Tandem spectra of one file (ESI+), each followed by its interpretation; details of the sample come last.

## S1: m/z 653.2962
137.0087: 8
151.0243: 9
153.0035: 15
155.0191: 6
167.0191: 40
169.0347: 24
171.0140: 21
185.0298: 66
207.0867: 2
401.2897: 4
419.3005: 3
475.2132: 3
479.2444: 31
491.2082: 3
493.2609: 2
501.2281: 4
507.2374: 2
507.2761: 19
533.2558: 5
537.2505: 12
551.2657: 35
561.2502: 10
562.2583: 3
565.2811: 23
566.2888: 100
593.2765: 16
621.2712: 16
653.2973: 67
Ion formula probably C37H41N4O7+. The call may need more than this one scan. Eluted at 17.0 min.
Structure candidates for C37H40N4O7 [M+H]+, most likely first: C=Cc1c2[nH]c(c1C)C=C1N=C(C(=C(O)C(=O)OC)C3=NC(=CC4=NC(=C2)C(C)=C4CC)C(C)=C3C(=O)OC)C(CCC(=O)OC)C1C (9%) | C=Cc1c(C)c2cc3nc(c4c5nc(cc6[nH]c(cc1[nH]2)c(C)c6CC)C(C)=C5C(=O)OC4(OC)C(=O)OC)C(CCC(=O)OC)C3C (6%) | C=CC1=C(C)C2=NC1=Cc1[nH]c(c(CC)c1C)C=C1N=C(C(C(=O)OC)=C1C)C(C(=O)OC)=C1N=C(C2=CO)C(C)C1CCC(=O)OC (5%) | other (80%)
Peaks: m/z 653.2973 C37H41N4O7+ precursor | m/z 621.2712 C36H37N4O6+ (loss of CH4O) | m/z 593.2765 C35H37N4O5+ (loss of C2H4O2) | m/z 565.2811 C34H37N4O4+ (loss of C3H4O3) | m/z 561.2502 C34H33N4O4+ (loss of C3H8O3) | m/z 551.2657 C33H35N4O4+ (loss of C4H6O3) | m/z 537.2505 C32H33N4O4+ (loss of C5H8O3) | m/z 501.2281 C31H33O6+ (loss of C6H8N4O) | m/z 169.0347 C4H9O7+ | m/z 167.0191 C4H7O7+ | m/z 155.0191 C3H7O7+ | m/z 153.0035 C3H5O7+ | m/z 151.0243 C4H7O6+ | m/z 137.0087 C3H5O6+

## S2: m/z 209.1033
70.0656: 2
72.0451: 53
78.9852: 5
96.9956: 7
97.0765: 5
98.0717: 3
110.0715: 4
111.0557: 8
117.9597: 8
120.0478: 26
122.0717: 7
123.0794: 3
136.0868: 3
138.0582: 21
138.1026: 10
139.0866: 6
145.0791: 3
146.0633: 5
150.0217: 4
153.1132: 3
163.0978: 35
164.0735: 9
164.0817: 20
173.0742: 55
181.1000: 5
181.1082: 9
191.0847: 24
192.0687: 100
Mass differences fit CH3NO to 164.0817, CH2O2 to 163.0978. Fragments with one fitting formula: 138.1026 C7H12N3+, 122.0717 C6H8N3+, 111.0557 C5H7N2O+, 72.0451 C3H6NO+. Eluted at 17.0 min.

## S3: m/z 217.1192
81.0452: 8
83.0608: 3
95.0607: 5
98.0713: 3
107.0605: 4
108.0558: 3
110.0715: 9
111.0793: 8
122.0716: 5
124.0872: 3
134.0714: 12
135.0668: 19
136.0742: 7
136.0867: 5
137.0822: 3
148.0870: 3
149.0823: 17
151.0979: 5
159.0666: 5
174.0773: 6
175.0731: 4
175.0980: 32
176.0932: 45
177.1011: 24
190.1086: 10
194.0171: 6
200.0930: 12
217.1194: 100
Ion formula probably C10H13N6+. Eluted at 17.0 min.
Peaks: m/z 217.1194 C10H13N6+ precursor | m/z 200.0930 C10H10N5+ (loss of NH3) | m/z 190.1086 C9H12N5+ (loss of HCN) | m/z 177.1011 C8H11N5+• | m/z 176.0932 C8H10N5+ (loss of C2H3N) | m/z 175.0980 C9H11N4+ (loss of CH2N2) | m/z 175.0731 C7H7N6+ (loss of C3H6) | m/z 174.0773 C8H8N5+ (loss of C2H5N) | m/z 159.0666 C8H7N4+ (loss of C2H6N2) | m/z 151.0979 C7H11N4+ (loss of C3H2N2) | m/z 149.0823 C7H9N4+ (loss of C3H4N2) | m/z 148.0870 C8H10N3+ (loss of C2H3N3) | m/z 137.0822 C6H9N4+ (loss of C4H4N2) | m/z 136.0867 C7H10N3+ (loss of C3H3N3) | m/z 136.0742 C6H8N4+• | m/z 135.0668 C6H7N4+ (loss of C4H6N2) | m/z 134.0714 C7H8N3+ (loss of C3H5N3) | m/z 124.0872 C6H10N3+ (loss of C4H3N3) | m/z 122.0716 C6H8N3+ (loss of C4H5N3) | m/z 110.0715 C5H8N3+ (loss of C5H5N3) | m/z 108.0558 C5H6N3+ (loss of C5H7N3) | m/z 107.0605 C6H7N2+ (loss of C4H6N4) | m/z 98.0713 C4H8N3+ (loss of C6H5N3) | m/z 95.0607 C5H7N2+ (loss of C5H6N4) | m/z 83.0608 C4H7N2+ (loss of C6H6N4) | m/z 81.0452 C4H5N2+ (loss of C6H8N4)

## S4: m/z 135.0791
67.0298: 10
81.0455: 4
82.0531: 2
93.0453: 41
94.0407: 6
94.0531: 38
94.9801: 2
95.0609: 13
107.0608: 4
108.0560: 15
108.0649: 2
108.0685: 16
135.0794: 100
Mass differences fit HCN to 108.0685. Fragments with one fitting formula: 108.0560 C5H6N3+, 107.0608 C6H7N2+, 95.0609 C5H7N2+, 94.0407 C4H4N3+, 93.0453 C5H5N2+, 81.0455 C4H5N2+, 67.0298 C3H3N2+. Eluted at 17.0 min.

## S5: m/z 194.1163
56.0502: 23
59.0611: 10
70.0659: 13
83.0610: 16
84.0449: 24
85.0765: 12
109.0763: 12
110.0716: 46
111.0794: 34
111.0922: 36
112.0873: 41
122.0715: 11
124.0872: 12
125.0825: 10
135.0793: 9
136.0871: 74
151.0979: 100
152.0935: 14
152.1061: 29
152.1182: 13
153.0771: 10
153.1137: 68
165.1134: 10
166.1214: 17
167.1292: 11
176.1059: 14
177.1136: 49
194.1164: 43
Mass differences fit H2O to 176.1059, CO to 166.1214, C2H2O to 152.1061. Fragments with one fitting formula: 153.1137 C7H13N4+, 152.1182 C8H14N3+, 152.0935 C6H10N5+, 151.0979 C7H11N4+, 136.0871 C7H10N3+, 125.0825 C5H9N4+, 124.0872 C6H10N3+, 122.0715 C6H8N3+, 85.0765 C4H9N2+, 84.0449 C4H6NO+, 70.0659 C4H8N+, 59.0611 C2H7N2+, 56.0502 C3H6N+. Commonly read as 84.0449 (glutamate or glutamine fragment), though other structures fit. Eluted at 17.1 min.

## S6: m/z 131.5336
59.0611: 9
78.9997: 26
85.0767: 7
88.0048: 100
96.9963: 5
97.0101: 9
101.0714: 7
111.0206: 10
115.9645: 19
Unassigned. Eluted at 17.1 min.

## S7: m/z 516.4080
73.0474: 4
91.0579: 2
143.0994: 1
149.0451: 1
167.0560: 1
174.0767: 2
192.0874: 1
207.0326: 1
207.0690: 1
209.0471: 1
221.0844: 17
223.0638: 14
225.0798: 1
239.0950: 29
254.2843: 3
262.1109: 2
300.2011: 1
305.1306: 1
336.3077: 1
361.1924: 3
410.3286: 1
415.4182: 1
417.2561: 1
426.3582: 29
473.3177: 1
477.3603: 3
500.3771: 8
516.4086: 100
Candidate ion formulas, none certain: C29H58NO4S+ (score 0.46, explains 71%). Fragments with one fitting formula: 174.0767 C7H12NO4+. Eluted at 17.1 min.

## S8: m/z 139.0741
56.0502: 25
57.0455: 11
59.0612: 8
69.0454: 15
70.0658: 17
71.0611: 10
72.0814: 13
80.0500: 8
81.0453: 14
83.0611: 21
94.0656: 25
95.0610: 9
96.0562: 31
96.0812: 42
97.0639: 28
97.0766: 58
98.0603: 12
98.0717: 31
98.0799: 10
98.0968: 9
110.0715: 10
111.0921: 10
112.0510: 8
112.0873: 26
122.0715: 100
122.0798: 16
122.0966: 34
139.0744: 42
Mass differences fit C2H2O to 97.0639. Fragments with one fitting formula: 122.0715 C6H8N3+, 112.0510 C4H6N3O+, 110.0715 C5H8N3+, 98.0717 C4H8N3+, 98.0603 C5H8NO+, 97.0766 C5H9N2+, 96.0562 C4H6N3+, 95.0610 C5H7N2+, 94.0656 C6H8N+, 83.0611 C4H7N2+, 81.0453 C4H5N2+, 80.0500 C5H6N+, 72.0814 C4H10N+, 71.0611 C3H7N2+, 70.0658 C4H8N+, 69.0454 C3H5N2+, 59.0612 C2H7N2+. Commonly read as 70.0658 (proline immonium), though other structures fit. Eluted at 17.1 min.

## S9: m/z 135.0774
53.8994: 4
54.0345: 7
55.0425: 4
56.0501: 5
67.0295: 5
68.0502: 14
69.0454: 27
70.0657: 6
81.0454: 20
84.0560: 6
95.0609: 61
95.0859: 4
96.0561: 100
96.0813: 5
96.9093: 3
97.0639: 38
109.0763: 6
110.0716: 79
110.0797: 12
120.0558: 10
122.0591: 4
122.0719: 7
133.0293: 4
Mass differences fit 3 H2O to 81.0454. Fragments with one fitting formula: 120.0558 C6H6N3+, 84.0560 C3H6N3+, 70.0657 C4H8N+, 69.0454 C3H5N2+, 68.0502 C4H6N+. Eluted at 17.1 min.

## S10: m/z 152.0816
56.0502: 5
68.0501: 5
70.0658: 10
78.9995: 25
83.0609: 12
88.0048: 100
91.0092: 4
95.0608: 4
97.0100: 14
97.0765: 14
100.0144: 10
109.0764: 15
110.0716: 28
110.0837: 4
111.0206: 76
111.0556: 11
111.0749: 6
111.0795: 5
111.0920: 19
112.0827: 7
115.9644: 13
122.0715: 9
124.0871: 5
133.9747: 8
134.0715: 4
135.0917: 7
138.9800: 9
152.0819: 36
Ion formula probably C7H10N3O+. This ion alone may not settle the call. Eluted at 17.2 min.

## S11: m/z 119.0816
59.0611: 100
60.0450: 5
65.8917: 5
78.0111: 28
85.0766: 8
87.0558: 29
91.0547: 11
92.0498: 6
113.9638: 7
Ion formula probably C4H11N2O2+. Eluted at 17.2 min.
Peaks: m/z 87.0558 C3H7N2O+ (loss of CH4O) | m/z 60.0450 C2H6NO+ (loss of C2H5NO) | m/z 59.0611 C2H7N2+ (loss of C2H4O2)

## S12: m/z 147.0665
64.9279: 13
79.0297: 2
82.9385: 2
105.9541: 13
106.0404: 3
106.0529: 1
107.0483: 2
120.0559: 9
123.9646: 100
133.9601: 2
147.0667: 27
The ion is C7H7N4+. May be an in-source fragment. Much of the strong signal is not assigned to this ion. Eluted at 17.2 min.

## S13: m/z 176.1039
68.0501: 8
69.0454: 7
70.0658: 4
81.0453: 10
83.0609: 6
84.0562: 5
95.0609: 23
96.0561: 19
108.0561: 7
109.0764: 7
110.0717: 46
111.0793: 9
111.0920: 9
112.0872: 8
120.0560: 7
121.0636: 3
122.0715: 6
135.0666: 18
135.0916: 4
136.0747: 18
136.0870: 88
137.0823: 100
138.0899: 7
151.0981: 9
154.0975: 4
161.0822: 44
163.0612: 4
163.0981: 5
Ion formula probably C9H15NNaO+. This ion alone may not settle the call. Eluted at 17.2 min.
Peaks: m/z 136.0747 C6H11NNaO+ (loss of C3H4) | m/z 111.0793 C5H12NaO+ (loss of C4H3N) | m/z 68.0501 C4H6N+ (loss of C5H9NaO)

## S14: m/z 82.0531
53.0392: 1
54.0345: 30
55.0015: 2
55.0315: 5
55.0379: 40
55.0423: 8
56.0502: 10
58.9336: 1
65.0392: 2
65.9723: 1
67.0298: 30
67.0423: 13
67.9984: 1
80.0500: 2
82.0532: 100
Mass differences fit HCN to 55.0423. Fragments with one fitting formula: 67.0298 C3H3N2+, 54.0345 C3H4N+. Eluted at 17.3 min.

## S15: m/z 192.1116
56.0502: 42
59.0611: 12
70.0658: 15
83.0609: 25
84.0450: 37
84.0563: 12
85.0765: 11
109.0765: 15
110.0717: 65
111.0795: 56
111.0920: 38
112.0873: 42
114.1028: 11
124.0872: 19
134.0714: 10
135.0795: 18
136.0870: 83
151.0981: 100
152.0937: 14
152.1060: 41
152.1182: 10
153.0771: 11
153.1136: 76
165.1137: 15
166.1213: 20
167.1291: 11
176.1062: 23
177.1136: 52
Fragments with one fitting formula: 152.1182 C8H14N3+, 152.0937 C6H10N5+, 151.0981 C7H11N4+, 136.0870 C7H10N3+, 134.0714 C7H8N3+, 124.0872 C6H10N3+, 114.1028 C5H12N3+, 112.0873 C5H10N3+, 111.0920 C6H11N2+, 110.0717 C5H8N3+, 109.0765 C6H9N2+, 85.0765 C4H9N2+, 84.0563 C3H6N3+, 84.0450 C4H6NO+, 83.0609 C4H7N2+, 70.0658 C4H8N+, 59.0611 C2H7N2+, 56.0502 C3H6N+. Commonly read as 110.0717 (histidine immonium), 84.0450 (glutamate or glutamine fragment), though other structures fit. Eluted at 17.3 min.

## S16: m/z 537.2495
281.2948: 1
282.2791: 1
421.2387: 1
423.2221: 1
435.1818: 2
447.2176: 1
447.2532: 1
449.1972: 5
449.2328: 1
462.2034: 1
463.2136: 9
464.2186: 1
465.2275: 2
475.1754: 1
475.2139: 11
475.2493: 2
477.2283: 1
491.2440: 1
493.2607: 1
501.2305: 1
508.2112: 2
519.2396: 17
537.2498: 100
Candidate ion formulas, none certain: C31H37O8+ (score 0.80, explains 87%). Under C31H37O8+: fragment formulas: 519.2396 C31H35O7+, 501.2305 C31H33O6+, 491.2440 C30H35O6+, 477.2283 C29H33O6+, 475.2493 C30H35O5+, 475.2139 C29H31O6+, 475.1754 C28H27O7+, 465.2275 C28H33O6+, 463.2136 C28H31O6+, 449.2328 C28H33O5+, 449.1972 C27H29O6+, 435.1818 C26H27O6+, 421.2387 C27H33O4+. Mass differences fit H2O to 519.2396. Eluted at 17.3 min.

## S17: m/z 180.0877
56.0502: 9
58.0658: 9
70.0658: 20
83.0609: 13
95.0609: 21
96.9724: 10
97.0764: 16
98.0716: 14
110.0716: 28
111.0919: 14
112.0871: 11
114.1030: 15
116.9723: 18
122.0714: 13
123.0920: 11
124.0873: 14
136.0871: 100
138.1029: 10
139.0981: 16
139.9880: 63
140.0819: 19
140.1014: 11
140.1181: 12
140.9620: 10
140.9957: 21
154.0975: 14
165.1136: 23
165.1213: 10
Fragments with one fitting formula: 136.0871 C7H10N3+, 124.0873 C6H10N3+, 123.0920 C7H11N2+, 122.0714 C6H8N3+, 112.0871 C5H10N3+, 111.0919 C6H11N2+, 110.0716 C5H8N3+, 98.0716 C4H8N3+, 97.0764 C5H9N2+, 95.0609 C5H7N2+, 83.0609 C4H7N2+, 70.0658 C4H8N+, 58.0658 C3H8N+, 56.0502 C3H6N+. Commonly read as 110.0716 (histidine immonium), 70.0658 (proline immonium), though other structures fit. Eluted at 17.5 min.

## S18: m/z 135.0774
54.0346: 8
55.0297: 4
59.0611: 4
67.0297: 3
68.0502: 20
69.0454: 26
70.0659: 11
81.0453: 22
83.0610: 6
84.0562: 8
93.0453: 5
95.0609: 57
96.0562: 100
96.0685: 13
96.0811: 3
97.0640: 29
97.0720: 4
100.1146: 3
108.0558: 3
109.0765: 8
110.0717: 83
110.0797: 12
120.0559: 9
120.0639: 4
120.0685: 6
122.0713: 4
Mass differences fit 3 H2O to 81.0453. Fragments with one fitting formula: 120.0559 C6H6N3+, 84.0562 C3H6N3+, 83.0610 C4H7N2+, 70.0659 C4H8N+, 69.0454 C3H5N2+, 68.0502 C4H6N+. Eluted at 17.5 min.

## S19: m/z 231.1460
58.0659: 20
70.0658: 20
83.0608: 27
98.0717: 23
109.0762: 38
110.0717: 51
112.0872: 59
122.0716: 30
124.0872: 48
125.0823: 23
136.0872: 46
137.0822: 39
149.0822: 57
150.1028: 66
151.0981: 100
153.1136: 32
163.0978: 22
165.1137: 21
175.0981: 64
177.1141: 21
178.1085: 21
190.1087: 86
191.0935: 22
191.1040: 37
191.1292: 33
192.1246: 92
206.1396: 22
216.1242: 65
Mass differences fit 3 H2O to 177.1141. Fragments with one fitting formula: 165.1137 C8H13N4+, 153.1136 C7H13N4+, 125.0823 C5H9N4+, 124.0872 C6H10N3+, 112.0872 C5H10N3+, 110.0717 C5H8N3+, 109.0762 C6H9N2+, 98.0717 C4H8N3+, 83.0608 C4H7N2+, 70.0658 C4H8N+, 58.0659 C3H8N+. Commonly read as 110.0717 (histidine immonium), 70.0658 (proline immonium), though other structures fit. Eluted at 17.5 min.

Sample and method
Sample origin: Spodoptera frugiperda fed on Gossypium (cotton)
MS platform: Q Exactive
Preparation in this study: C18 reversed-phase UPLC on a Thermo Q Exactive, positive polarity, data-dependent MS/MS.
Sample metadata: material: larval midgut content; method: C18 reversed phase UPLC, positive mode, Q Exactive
Dataset: Massive Cotton pos gutcontent faeces
Accession: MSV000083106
